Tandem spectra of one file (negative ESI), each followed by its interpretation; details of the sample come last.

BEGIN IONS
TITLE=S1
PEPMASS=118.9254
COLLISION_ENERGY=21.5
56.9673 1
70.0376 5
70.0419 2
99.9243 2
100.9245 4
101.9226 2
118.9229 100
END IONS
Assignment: Reads as inorganic or metal-containing ion. Confidence 0.80. RT 5.4 min.

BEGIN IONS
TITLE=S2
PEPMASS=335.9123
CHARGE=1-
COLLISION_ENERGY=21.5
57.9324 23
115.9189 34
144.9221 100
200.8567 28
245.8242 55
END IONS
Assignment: Reads as inorganic or metal-containing ion. Confidence 0.80. RT 5.4 min.

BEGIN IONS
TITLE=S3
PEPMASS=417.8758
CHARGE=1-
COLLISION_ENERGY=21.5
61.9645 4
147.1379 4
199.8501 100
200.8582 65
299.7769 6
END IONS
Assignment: Reads as inorganic or metal-containing ion. Confidence 0.80. RT 5.4 min.

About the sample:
Source: Solanum lycopersicum
MS platform: Thermo Q Exactive Plus Orbitrap
Preparation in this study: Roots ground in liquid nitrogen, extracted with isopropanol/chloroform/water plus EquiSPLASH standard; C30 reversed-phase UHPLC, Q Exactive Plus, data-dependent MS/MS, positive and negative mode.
Sample: treatment: hypoxia (48 h waterlogging); material: roots; strain: Moneymaker; extract: isopropanol/chloroform/methanol lipid extraction; method: C30 reversed phase, negative mode
Study: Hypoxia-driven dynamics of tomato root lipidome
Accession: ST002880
